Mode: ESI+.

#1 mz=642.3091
{"data": [[642.3112, 1000, "precursor"], [426.1984, 176, "C18H28N5O7+"], [398.2085, 142], [341.1781, 136, "C10H25N6O7+"], [256.1255, 110, "C6H18N5O6+"], [369.1727, 110, "C11H25N6O8+"], [155.0804, 98, "C7H11N2O2+"], [217.1180, 95, "C9H17N2O4+"], [169.1327, 87, "C9H17N2O+"], [523.2565, 87], [270.1108, 72, "C14H14N4O2+•"], [329.2121, 61], [628.1125, 61], [197.1297, 60], [602.0224, 57], [573.2275, 54], [127.0840, 52], [323.1771, 52]]}
ID: Likely formula C27H43N7O11 ([M+H]+, ion C27H44N7O11+). A better scan would help confirm this. Estimated probability 0.72. RT = 2.4 min

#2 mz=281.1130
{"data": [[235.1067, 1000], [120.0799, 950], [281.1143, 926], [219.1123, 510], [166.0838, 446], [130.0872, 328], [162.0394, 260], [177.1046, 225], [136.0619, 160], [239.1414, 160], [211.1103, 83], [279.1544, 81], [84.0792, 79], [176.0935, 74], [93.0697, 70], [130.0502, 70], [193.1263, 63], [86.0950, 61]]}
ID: Mass differences fit CH2O2 to 235.1067. Small ions: 136.0619 C5H6N5+, 93.0697 C7H9+. Possible markers: 136.0619 (protonated adenine). No confident formula. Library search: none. RT = 2.3 min

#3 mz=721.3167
{"data": [[286.1397, 1000], [721.3172, 682, "precursor"], [553.2656, 269], [456.2059, 146, "C18H34NO12+"], [333.1536, 143, "C15H25O8+"], [238.1145, 141, "C6H16N5O5+"], [436.1792, 134], [287.1397, 117], [437.1828, 113, "C11H29N6O12+"], [266.1164, 110, "C17H16NO2+"], [381.1770, 89], [554.2709, 89], [408.1952, 88], [189.0846, 86], [155.0804, 76, "C7H11N2O2+"], [439.1777, 73, "C14H27N6O10+"], [211.1111, 71, "C15H15O+"], [418.2076, 70, "C20H28N5O5+"]]}
ID: Likely formula C31H44N8O12 ([M+H]+, ion C31H45N8O12+). Estimated probability 0.73. RT = 2.3 min.
Candidates for C31H44N8O12 [M+H]+, with the chance of each: O=C(O)CNC(=O)C1CC(O)CN1C(=O)C1CCCN1C(=O)CNC(=O)C1CC(O)CN1C(=O)C1CCCN1C(=O)CNC(=O)C1CCC(=O)N1 (in silico): 0.10; none of these: 0.90

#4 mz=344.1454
{"data": [[118.0852, 1000, "C5H12NO2+"], [181.0613, 270, "C8H9N2O3+"], [342.1955, 213], [84.0454, 210], [299.1371, 204], [199.0675, 187], [280.1289, 181, "C13H18N3O4+ (loss of CH2O2 + H2O)"], [182.0629, 155], [139.0490, 152, "C6H7N2O2+"], [155.0395, 138], [173.0884, 132], [136.0697, 126], [152.0772, 118], [227.0477, 118], [187.1053, 106], [227.0655, 106, "C9H11N2O5+"], [286.1183, 103], [191.0317, 101]]}
ID: Best ion formula, uncertain: C14H22N3O7+. Estimated probability 0.53. RT = 2.3 min

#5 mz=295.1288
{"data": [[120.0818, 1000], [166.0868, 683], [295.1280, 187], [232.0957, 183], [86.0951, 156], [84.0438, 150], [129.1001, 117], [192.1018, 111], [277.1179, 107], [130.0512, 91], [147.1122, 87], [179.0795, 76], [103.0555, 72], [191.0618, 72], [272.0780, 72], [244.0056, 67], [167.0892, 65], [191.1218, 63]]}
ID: Ion formula C14H19N2O5+; adduct and structure open. RT = 2.4 min

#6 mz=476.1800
{"data": [[476.1781, 1000, "precursor"], [403.0895, 799, "C16H20ClN2O8+ (loss of C4H11N)"], [184.0160, 323, "C8H7ClNO2+"], [360.0527, 245], [362.0495, 234, "C13H15ClN2O8+•"], [405.0895, 202], [227.0596, 195], [229.0539, 130], [404.0916, 94], [361.0562, 92], [186.0112, 81], [259.1316, 70, "C16H19O3+"], [269.0703, 66], [474.2491, 53], [403.6831, 48], [168.0143, 45, "C3H6NO7+"], [185.0195, 43], [427.6917, 43]]}
ID: Likely formula C20H30ClN3O8 ([M+H]+, ion C20H31ClN3O8+). Estimated probability 0.74. RT = 2.4 min.
Candidates for C20H30ClN3O8 [M+H]+, with the chance of each: Metoclopramide N4-glucuronide, CCN(CC)CCNC(=O)c1cc(Cl)c(NC2OC(C(=O)O)C(O)C(O)C2O)cc1OC: 0.43; CCN(CC)CCNC(=O)c1cc(Cl)c(NOC2OC(C(=O)O)C(O)CC2O)cc1OC (in silico): 0.04; none of these: 0.53

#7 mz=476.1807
{"data": [[476.1804, 1000, "precursor"], [403.0924, 566], [227.0570, 377, "C10H12ClN2O2+"], [360.0501, 339], [184.0158, 238, "C8H7ClNO2+"], [405.0913, 221, "C15H20ClN3O8+•"], [362.0515, 130, "C13H15ClN2O8+•"], [404.0917, 129], [186.0113, 89], [229.0539, 66], [187.0154, 57, "C8H8ClO3+"], [278.9895, 54, "C9H8ClO8+"], [169.0058, 53], [473.1705, 53], [474.2339, 49], [174.9109, 48], [304.0945, 44, "C13H19ClNO5+"], [236.1029, 43, "C11H14N3O3+"]]}
ID: Best ion formula, uncertain: C20H31ClN3O8+. A better scan would help confirm this. Estimated probability 0.72. RT = 2.4 min.
Candidates for C20H30ClN3O8 [M+H]+, with the chance of each: Metoclopramide N4-glucuronide, CCN(CC)CCNC(=O)c1cc(Cl)c(NC2OC(C(=O)O)C(O)C(O)C2O)cc1OC: 0.27; none of these: 0.73

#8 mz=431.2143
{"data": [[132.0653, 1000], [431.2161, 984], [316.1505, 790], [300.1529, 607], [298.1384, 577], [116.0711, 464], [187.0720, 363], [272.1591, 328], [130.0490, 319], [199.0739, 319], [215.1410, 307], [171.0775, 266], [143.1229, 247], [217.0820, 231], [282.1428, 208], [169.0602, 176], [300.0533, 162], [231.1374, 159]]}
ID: Small ions: 169.0602 C7H9N2O3+, 132.0653 C5H10NO3+. No confident formula. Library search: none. RT = 2.4 min

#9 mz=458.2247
{"data": [[458.2255, 1000, "precursor"], [215.1390, 621, "C10H19N2O3+"], [272.1599, 380, "C12H22N3O4+"], [155.0801, 296, "C5H9N5O+•"], [127.0864, 222, "C6H11N2O+"], [159.0783, 173, "C9H9N3+•"], [440.2182, 77], [205.0978, 63], [244.0933, 56], [216.1433, 54], [367.2020, 40], [341.1502, 38], [169.1366, 37], [188.0664, 36, "C6H10N3O4+"], [187.0749, 35, "C12H11O2+"], [86.0962, 35, "C5H12N+"], [226.1608, 32], [412.2157, 32]]}
ID: Best ion formula, uncertain: C19H32N5O8+. Estimated probability 0.82. RT = 2.3 min

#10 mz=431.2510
{"data": [[282.1796, 1000], [431.2481, 805, "precursor"], [300.1916, 691, "C14H26N3O4+"], [132.0645, 527, "C5H10NO3+"], [231.1337, 426, "C10H19N2O4+"], [201.1221, 425, "C9H17N2O3+"], [183.1108, 262], [283.1862, 256, "C11H27N2O6+"], [301.1938, 197], [86.0969, 134, "C5H12N+"], [173.1289, 126, "C8H17N2O2+"], [316.1502, 92, "C13H22N3O6+"], [159.1161, 83, "C12H15+"], [116.0726, 80], [298.1386, 75, "C13H20N3O5+"], [202.1219, 62, "C13H16NO+"], [215.1355, 54], [187.1087, 50]]}
ID: Likely formula C19H34N4O7 ([M+H]+, ion C19H35N4O7+). Estimated probability 0.80. RT = 2.4 min

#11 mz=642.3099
{"data": [[642.3085, 1000, "precursor"], [169.1321, 103], [426.2051, 97], [217.1209, 95], [155.0836, 82], [341.1830, 78], [370.1792, 73], [270.1108, 71, "C14H14N4O2+•"], [369.1810, 70, "C21H25N2O4+"], [398.2055, 68], [256.1295, 67], [197.1291, 65], [470.2559, 51, "C16H36N7O9+"], [127.0848, 49], [573.2244, 48], [624.3239, 42], [274.1400, 41], [275.1473, 41]]}
ID: Likely formula C27H43N7O11 ([M+H]+, ion C27H44N7O11+). A better scan would help confirm this. Estimated probability 0.72. RT = 2.4 min

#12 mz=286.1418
{"data": [[86.0961, 1000, "C5H12N+"], [155.0462, 667, "C9H8NaO+"], [132.1006, 313], [286.1398, 272, "precursor"], [113.0348, 213], [268.1313, 166], [240.1385, 125], [85.0365, 109], [241.1396, 98], [116.0675, 86], [173.0942, 84, "C10H14NaO+"], [162.9902, 79], [112.0938, 75], [174.9694, 73], [119.0920, 68], [151.0631, 66], [266.0697, 66], [189.1196, 61]]}
ID: Best ion formula, uncertain: C15H21NNaO3+. Another ion of the same compound would help confirm this. Estimated probability 0.68. RT = 2.4 min

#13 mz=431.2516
{"data": [[282.1809, 1000, "C14H24N3O3+"], [431.2473, 935, "precursor"], [300.1913, 753, "C14H26N3O4+"], [132.0641, 542], [201.1232, 324, "C9H17N2O3+"], [298.1418, 312, "C16H18N4O2+•"], [86.0965, 222, "C5H12N+"], [316.1478, 217], [231.1355, 207, "C13H17N3O+•"], [301.1935, 180], [159.1136, 132], [283.1870, 123], [116.0697, 115, "C5H10NO2+"], [102.0564, 92], [270.1465, 73], [429.2090, 67], [318.1608, 65], [341.1314, 65]]}
ID: Likely formula C19H34N4O7 ([M+H]+, ion C19H35N4O7+). Estimated probability 0.78. RT = 2.4 min

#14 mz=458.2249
{"data": [[458.2241, 1000, "precursor"], [215.1404, 659, "C13H17N3+•"], [272.1607, 380, "C12H22N3O4+"], [155.0805, 205, "C7H11N2O2+"], [127.0861, 195, "C6H11N2O+"], [412.2217, 93], [159.0750, 70], [141.0651, 67, "C6H9N2O2+"], [440.2100, 49], [389.1130, 41], [153.0645, 40], [367.1982, 40], [222.1252, 36], [244.1006, 35], [255.1441, 35, "C11H19N4O3+"], [394.2034, 32], [187.0730, 31], [173.0916, 31, "C7H13N2O3+"]]}
ID: Best ion formula, uncertain: C19H32N5O8+. A better scan would help confirm this. Estimated probability 0.81. RT = 2.4 min

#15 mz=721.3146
{"data": [[721.3174, 1000, "precursor"], [286.1389, 865, "C12H20N3O5+"], [165.1013, 344, "C9H13N2O+"], [553.2704, 295], [189.0857, 290, "C7H13N2O4+"], [333.1563, 275, "C17H17N8+"], [379.1592, 206, "C16H27O10+"], [436.1836, 157], [266.1144, 148, "C13H12N7+"], [408.1881, 140], [437.1974, 131, "C15H29N6O9+"], [534.2352, 114], [438.1833, 101], [439.1764, 101, "C14H27N6O10+"], [334.1541, 95, "C20H20N3O2+"], [171.0800, 93, "C12H11O+"], [268.1270, 93, "C10H16N6O3+•"], [408.6540, 92]]}
ID: Likely formula C31H44N8O12 ([M+H]+, ion C31H45N8O12+). Estimated probability 0.72. RT = 2.3 min.
Candidates for C31H44N8O12 [M+H]+, with the chance of each: O=C(O)CNC(=O)C1CC(O)CN1C(=O)C1CCCN1C(=O)CNC(=O)C1CC(O)CN1C(=O)C1CCCN1C(=O)CNC(=O)C1CCC(=O)N1 (in silico): 0.10; none of these: 0.90

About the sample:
Sample origin: Homo sapiens
Instrument: maXis
Study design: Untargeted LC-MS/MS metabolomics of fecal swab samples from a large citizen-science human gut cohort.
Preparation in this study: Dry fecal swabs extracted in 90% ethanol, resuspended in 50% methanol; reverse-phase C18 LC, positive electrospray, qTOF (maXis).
Clinical group: unhealthy (not otherwise specified)
Extract: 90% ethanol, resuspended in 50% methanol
Material: feces
Study: AmericanGut3K dataset
